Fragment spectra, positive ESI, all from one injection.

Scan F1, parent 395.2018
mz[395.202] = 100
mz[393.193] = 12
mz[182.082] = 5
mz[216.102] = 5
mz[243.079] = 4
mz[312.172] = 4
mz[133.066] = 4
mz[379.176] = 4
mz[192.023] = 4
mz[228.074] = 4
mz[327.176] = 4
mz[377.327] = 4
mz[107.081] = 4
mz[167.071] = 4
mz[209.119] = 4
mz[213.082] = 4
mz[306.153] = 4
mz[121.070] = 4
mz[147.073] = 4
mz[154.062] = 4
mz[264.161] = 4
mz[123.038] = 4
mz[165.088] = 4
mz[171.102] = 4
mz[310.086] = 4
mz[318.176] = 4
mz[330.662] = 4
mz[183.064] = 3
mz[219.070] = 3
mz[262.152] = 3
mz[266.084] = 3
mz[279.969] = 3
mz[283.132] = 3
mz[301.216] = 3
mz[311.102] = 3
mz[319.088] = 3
Ion formula probably C19H32NaO7+. Another ion of the same compound would help confirm this. Eluted at 3.1 min.

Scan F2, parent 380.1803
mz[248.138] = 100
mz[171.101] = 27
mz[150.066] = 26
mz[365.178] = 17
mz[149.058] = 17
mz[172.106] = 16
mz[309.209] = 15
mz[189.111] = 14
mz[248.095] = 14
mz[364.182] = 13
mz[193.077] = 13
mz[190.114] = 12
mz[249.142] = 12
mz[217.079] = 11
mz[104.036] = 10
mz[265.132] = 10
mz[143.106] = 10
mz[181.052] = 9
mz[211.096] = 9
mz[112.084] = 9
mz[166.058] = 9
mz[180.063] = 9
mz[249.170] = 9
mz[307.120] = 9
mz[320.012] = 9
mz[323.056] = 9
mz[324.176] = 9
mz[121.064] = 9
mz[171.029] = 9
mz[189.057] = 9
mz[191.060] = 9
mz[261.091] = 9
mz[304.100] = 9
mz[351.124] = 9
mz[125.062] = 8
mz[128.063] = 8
Ion C18H26N3O6+, likely [M+H]+ of C18H25N3O6; structure open. A better scan would help confirm this. Eluted at 3.0 min.
Possible structures for C18H25N3O6 [M+H]+ (probability): CCCCCC(=O)Cc1cnc2ccn(C3OC(CO)C(O)C3O)c(=O)n12: 0.33; other: 0.67
Peak assignments: 121.064 C8H9O+; 143.106 C8H15O2+; 149.058 C9H9O2+; 150.066 C7H8N3O+; 171.029 C7H7O5+; 171.101 C9H15O3+; 172.106 C7H14N3O2+; 180.063 C9H10NO3+; 189.111 C9H17O4+; 191.060 C13H7N2+; 193.077 C13H9N2+; 211.096 C11H15O4+; 217.079 C8H13N2O5+; 248.138 C13H18N3O2+; 265.132 C17H17N2O+; 324.176 C17H26NO5+ loss of CN2O

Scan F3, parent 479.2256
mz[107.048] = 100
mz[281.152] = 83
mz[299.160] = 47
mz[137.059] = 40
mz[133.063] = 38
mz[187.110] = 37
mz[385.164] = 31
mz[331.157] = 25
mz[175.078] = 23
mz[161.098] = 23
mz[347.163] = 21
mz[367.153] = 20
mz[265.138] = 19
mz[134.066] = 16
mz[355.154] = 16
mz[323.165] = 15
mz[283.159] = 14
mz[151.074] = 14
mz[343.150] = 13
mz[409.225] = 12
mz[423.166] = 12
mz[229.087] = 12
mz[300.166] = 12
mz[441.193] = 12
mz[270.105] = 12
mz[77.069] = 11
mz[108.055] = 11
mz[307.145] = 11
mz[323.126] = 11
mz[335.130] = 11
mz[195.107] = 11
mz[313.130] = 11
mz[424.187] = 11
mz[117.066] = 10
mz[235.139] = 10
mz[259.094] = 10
Ion formula probably C25H35O9+. A better scan would help confirm this. Eluted at 3.1 min.
Possible structures for C25H34O9 [M+H]+ (probability): OCC1OC(OC(CCc2ccc(O)cc2)CC(O)CCc2ccc(O)cc2)C(O)C(O)C1O: 0.24; OCC1OC(OC(CCc2ccc(O)cc2)C(O)CCCc2ccc(O)cc2)C(O)C(O)C1O: 0.04; OCC1OC(OC(CCCCc2ccc(O)c(O)c2)CCc2ccc(O)cc2)C(O)C(O)C1O: 0.04; other: 0.68
Peak assignments: 107.048 C7H7O+; 133.063 C9H9O+; 137.059 C8H9O2+; 151.074 C9H11O2+; 187.110 C13H15O+; 229.087 C14H13O3+; 259.094 C15H15O4+; 281.152 C19H21O2+; 299.160 C19H23O3+; 323.165 C14H27O8+; 335.130 C14H23O9+; 343.150 C20H23O5+; 347.163 C23H23O3+; 367.153 C22H23O5+; 385.164 C22H25O6+ loss of C3H10O3; 423.166 C21H27O9+ loss of C4H8

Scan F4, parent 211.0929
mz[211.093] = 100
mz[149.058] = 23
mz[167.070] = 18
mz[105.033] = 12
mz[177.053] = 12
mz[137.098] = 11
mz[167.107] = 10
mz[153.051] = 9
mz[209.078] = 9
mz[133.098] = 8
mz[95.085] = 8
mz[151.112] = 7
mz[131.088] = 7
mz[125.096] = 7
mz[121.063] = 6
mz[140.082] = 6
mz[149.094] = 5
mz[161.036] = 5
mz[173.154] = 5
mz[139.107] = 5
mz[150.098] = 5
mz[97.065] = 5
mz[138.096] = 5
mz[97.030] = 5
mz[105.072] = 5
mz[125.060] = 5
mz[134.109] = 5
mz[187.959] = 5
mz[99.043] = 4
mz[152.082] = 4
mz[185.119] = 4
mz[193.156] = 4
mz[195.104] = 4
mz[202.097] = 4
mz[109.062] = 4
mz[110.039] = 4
Composition C9H16NaO4+; not identified further. Another ion of the same compound would help confirm this. Eluted at 3.0 min.

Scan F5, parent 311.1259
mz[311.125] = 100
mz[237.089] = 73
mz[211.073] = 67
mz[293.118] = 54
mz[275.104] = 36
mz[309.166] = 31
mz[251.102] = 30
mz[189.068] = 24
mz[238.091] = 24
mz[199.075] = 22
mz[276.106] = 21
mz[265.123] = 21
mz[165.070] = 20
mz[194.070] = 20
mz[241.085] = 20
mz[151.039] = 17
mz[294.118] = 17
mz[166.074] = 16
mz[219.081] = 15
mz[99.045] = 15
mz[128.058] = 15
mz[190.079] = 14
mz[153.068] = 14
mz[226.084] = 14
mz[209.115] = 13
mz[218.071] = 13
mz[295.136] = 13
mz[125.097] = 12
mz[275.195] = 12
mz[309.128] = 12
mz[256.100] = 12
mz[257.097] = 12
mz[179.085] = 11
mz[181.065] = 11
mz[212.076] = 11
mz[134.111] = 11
Ion C19H19O4+, likely [M+H]+ of C19H18O4; structure open. A better scan would help confirm this. Eluted at 3.0 min.
Possible structures for C19H18O4 [M+H]+ (probability): O=C1CCc2ccc(O)c(c2)-c2cc(ccc2O)CCC2OC12: 0.08; O=C1C=CC(O)Cc2ccc(O)c(c2)-c2cc(ccc2O)CC1: 0.04; O=C1Cc2ccc(O)c(c2)-c2cc(ccc2O)CCCC2OC12: 0.04; O=C1C=CCCc2ccc(O)c(c2)-c2cc(ccc2O)CC1O: 0.03; other: 0.81
Peak assignments: 125.097 C8H13O+; 151.039 C8H7O3+; 153.068 C12H9+; 165.070 C13H9+; 179.085 C14H11+; 181.065 C13H9O+; 189.068 C15H9+; 199.075 C13H11O2+; 211.073 C14H11O2+; 219.081 C16H11O+ loss of C3H8O3; 237.089 C16H13O2+ loss of C3H6O2; 241.085 C15H13O3+ loss of C4H6O; 257.097 C19H13O+ loss of 3 H2O; 265.123 C18H17O2+ loss of CH2O2; 275.104 C19H15O2+ loss of 2 H2O; 293.118 C19H17O3+ loss of H2O; 311.125 C19H19O4+ (precursor)

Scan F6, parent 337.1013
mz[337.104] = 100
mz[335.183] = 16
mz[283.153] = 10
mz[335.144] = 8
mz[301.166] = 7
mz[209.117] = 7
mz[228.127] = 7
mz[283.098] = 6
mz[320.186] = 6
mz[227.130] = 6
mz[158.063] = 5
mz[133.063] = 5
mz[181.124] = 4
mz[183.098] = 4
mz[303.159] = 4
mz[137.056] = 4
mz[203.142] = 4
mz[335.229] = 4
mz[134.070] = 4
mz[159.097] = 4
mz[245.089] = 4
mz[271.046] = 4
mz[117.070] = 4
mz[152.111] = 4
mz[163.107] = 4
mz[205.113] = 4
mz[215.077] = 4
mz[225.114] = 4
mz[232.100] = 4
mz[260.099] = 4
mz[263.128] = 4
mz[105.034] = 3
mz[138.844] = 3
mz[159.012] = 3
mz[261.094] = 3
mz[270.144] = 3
Ion formula probably C18H18NaO5+. Another ion of the same compound would help confirm this. Eluted at 3.1 min.

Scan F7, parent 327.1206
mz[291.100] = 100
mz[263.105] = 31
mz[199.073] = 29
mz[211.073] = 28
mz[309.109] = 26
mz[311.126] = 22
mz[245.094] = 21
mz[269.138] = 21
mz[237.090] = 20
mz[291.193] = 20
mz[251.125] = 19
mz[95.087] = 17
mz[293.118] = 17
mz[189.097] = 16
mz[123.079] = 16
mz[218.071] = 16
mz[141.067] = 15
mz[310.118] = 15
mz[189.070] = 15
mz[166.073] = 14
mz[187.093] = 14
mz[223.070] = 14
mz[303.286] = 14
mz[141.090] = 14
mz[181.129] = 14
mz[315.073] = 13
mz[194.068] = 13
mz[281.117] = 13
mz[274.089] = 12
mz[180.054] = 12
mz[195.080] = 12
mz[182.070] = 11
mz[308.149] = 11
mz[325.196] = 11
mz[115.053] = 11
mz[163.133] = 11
Ion formula probably C19H19O5+. Eluted at 3.0 min.
Peak assignments: 115.053 C9H7+; 123.079 C8H11O+; 141.090 C8H13O2+; 189.070 C15H9+; 195.080 C14H11O+; 199.073 C13H11O2+; 211.073 C14H11O2+; 237.090 C16H13O2+ loss of C3H6O3; 245.094 C18H13O+ loss of CH6O4; 263.105 C18H15O2+ loss of CH2O2 + H2O; 281.117 C18H17O3+ loss of CH2O2; 291.100 C19H15O3+ loss of 2 H2O; 309.109 C19H17O4+ loss of H2O

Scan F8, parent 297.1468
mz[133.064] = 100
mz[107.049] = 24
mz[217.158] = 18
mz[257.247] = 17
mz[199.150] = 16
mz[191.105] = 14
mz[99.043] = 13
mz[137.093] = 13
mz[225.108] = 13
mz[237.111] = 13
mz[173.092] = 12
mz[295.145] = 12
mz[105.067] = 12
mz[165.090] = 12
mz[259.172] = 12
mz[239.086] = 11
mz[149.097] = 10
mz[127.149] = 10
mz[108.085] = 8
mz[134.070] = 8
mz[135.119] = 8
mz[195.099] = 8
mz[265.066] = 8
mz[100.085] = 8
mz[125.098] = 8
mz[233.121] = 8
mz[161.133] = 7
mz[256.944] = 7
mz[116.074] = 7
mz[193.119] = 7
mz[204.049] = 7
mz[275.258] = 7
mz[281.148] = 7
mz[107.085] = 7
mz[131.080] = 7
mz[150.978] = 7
Ion formula probably C19H21O3+. A better scan would help confirm this. Eluted at 3.2 min.
Peak assignments: 99.043 C5H7O2+; 107.049 C7H7O+; 107.085 C8H11+; 133.064 C9H9O+; 149.097 C10H13O+; 161.133 C12H17+; 165.090 C10H13O2+; 191.105 C12H15O2+; 195.099 C11H15O3+

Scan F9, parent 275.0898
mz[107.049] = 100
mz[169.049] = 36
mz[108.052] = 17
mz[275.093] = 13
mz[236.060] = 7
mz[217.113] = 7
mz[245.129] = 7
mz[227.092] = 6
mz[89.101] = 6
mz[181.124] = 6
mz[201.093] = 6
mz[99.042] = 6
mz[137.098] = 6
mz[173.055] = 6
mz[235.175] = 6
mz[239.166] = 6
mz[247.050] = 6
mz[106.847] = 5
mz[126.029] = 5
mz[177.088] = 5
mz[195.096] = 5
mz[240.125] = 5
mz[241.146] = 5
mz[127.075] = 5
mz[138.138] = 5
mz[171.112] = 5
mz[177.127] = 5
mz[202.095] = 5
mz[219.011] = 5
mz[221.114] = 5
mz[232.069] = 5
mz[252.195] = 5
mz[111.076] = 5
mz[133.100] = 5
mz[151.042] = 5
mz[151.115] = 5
Ion formula probably C15H15O5+. Eluted at 3.1 min.
Possible structures for C15H14O5 [M+H]+ (probability): phloretin, O=C(CCc1ccc(O)cc1)c1c(O)cc(O)cc1O: 0.35; other: 0.65
Peak assignments: 107.049 C7H7O+; 127.075 C7H11O2+; 169.049 C8H9O4+; 275.093 C15H15O5+ (precursor)

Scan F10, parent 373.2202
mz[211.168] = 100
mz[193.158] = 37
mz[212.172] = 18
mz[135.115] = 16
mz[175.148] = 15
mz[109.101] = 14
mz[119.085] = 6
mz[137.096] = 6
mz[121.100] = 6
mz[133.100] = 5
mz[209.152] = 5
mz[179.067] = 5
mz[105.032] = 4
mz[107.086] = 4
[M+H]+ of C19H32O7; a weak lead is CC1=C(CCC(C)OC2OC(CO)C(O)C(O)C2O)C(C)(C)CC(=O)C1 or something close to it. Class: Fatty Acyls. Eluted at 3.1 min.
Possible structures for C19H32O7 [M+H]+ (probability): CC1=C(CCC(C)OC2OC(CO)C(O)C(O)C2O)C(C)(C)CC(=O)C1: 0.55; other: 0.45
Peak assignments: 105.032 C7H5O+; 107.086 C8H11+; 109.101 C8H13+; 119.085 C9H11+; 121.100 C9H13+; 133.100 C10H13+; 135.115 C10H15+; 137.096 C9H13O+; 175.148 C13H19+; 179.067 C10H11O3+; 193.158 C13H21O+; 209.152 C13H21O2+; 211.168 C13H23O2+

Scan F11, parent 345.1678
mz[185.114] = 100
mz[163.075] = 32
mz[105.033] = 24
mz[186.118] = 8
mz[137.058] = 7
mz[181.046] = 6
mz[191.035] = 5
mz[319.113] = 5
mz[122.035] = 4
Ion formula probably C20H25O5+. A better scan would help confirm this. Much of the strong signal is not assigned to this ion. Eluted at 2.9 min.

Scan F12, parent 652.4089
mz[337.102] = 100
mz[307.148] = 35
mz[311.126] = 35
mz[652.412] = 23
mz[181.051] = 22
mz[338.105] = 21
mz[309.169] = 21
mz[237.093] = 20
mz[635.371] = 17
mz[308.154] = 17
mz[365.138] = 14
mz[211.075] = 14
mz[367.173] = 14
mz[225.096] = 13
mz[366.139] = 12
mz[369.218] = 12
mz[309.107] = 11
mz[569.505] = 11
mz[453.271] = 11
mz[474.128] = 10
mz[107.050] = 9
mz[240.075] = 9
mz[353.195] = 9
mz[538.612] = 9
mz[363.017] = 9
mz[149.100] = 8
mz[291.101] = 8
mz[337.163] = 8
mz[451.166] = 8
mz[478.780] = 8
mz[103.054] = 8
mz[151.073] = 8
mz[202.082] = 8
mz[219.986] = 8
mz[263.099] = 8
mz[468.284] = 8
Ion formula probably C28H62NO15+. A better scan would help confirm this. Eluted at 3.0 min.

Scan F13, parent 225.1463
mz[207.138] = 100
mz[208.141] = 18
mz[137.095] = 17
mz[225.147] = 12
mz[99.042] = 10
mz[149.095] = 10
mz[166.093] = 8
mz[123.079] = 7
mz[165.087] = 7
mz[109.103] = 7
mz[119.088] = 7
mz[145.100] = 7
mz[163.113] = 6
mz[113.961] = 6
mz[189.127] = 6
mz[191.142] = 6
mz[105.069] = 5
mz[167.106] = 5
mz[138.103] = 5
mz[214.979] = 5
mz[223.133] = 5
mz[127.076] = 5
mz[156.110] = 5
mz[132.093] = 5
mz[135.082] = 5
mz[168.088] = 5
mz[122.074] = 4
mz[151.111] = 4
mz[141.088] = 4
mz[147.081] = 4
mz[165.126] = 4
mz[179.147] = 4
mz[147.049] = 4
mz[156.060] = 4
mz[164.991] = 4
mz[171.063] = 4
Ion formula probably C13H21O3+. Eluted at 3.1 min.
Peak assignments: 99.042 C5H7O2+; 105.069 C8H9+; 123.079 C8H11O+; 127.076 C7H11O2+ loss of C6H10O; 135.082 C9H11O+ loss of C4H10O2; 137.095 C9H13O+ loss of C4H8O2; 141.088 C8H13O2+ loss of C5H8O; 145.100 C11H13+ loss of C2H8O3; 147.081 C10H11O+ loss of C3H10O2; 149.095 C10H13O+ loss of C3H8O2; 151.111 C10H15O+ loss of C3H6O2; 165.126 C11H17O+ loss of C2H4O2; 167.106 C10H15O2+ loss of C3H6O; 189.127 C13H17O+ loss of 2 H2O; 207.138 C13H19O2+ loss of H2O; 225.147 C13H21O3+ (precursor)

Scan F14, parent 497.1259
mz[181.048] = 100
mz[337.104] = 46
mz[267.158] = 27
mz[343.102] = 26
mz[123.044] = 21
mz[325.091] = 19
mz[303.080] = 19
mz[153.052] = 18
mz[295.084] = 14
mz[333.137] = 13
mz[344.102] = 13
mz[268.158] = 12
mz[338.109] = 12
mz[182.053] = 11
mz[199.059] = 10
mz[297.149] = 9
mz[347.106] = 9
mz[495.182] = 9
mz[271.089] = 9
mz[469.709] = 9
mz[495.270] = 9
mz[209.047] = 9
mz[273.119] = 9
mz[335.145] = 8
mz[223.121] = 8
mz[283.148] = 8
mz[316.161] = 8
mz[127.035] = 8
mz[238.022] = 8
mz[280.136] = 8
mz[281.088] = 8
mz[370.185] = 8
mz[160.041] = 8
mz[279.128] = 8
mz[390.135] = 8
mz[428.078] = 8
Ion C22H25O13+, likely [M+H]+ of C22H24O13; structure open. A better scan would help confirm this. Eluted at 2.9 min.
Possible structures for C22H24O13 [M+H]+ (probability): COc1cc(C(=O)OCC2OC(Oc3ccc(O)c(C(=O)O)c3)C(O)C(O)C2O)cc(OC)c1O: 0.06; COc1cc(C(=O)OCC2OC(Oc3cc(C(=O)O)ccc3O)C(O)C(O)C2O)cc(OC)c1O: 0.04; other: 0.90
Peak assignments: 123.044 C7H7O2+; 153.052 C8H9O3+; 181.048 C9H9O4+; 199.059 C9H11O5+; 281.088 C10H17O9+; 297.149 C19H21O3+; 325.091 C15H17O8+; 335.145 C18H23O6+; 337.104 C20H17O5+; 343.102 C15H19O9+

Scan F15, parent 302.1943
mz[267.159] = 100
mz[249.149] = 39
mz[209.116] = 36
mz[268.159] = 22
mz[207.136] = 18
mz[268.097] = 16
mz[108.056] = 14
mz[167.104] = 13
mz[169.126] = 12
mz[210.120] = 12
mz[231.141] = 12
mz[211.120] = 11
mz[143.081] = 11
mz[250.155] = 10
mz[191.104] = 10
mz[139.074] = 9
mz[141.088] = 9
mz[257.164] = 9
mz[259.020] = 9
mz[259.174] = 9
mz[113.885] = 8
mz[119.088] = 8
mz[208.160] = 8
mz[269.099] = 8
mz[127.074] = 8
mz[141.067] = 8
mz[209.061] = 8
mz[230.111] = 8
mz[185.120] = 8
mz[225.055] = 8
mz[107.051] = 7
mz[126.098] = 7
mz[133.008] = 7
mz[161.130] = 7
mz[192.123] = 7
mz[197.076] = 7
Ion formula probably C15H28NO5+. A better scan would help confirm this. Eluted at 3.1 min.
Peak assignments: 127.074 C7H11O2+; 139.074 C8H11O2+; 141.067 C11H9+; 141.088 C8H13O2+; 161.130 C12H17+; 167.104 C10H15O2+; 191.104 C12H15O2+; 192.123 C8H18NO4+; 207.136 C13H19O2+ loss of C2H9NO3; 209.116 C12H17O3+ loss of C3H11NO2; 249.149 C15H21O3+ loss of 2 H2O + NH3; 267.159 C15H23O4+ loss of H2O + NH3

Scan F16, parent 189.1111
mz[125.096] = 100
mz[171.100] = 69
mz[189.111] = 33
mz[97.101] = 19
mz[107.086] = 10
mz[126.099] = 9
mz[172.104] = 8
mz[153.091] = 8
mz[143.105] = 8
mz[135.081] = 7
Ion C9H17O4+, likely [M+H]+ of C9H16O4; structure open. Eluted at 3.0 min.
Peak assignments: 97.101 C7H13+ loss of C2H4O4; 107.086 C8H11+ loss of CH6O4; 125.096 C8H13O+ loss of CH2O2 + H2O; 135.081 C9H11O+ loss of 3 H2O; 143.105 C8H15O2+ loss of CH2O2; 153.091 C9H13O2+ loss of 2 H2O; 171.100 C9H15O3+ loss of H2O; 189.111 C9H17O4+ (precursor)

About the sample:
Organism: Homo sapiens
Acquired on: maXis
Material: skin swab
Project: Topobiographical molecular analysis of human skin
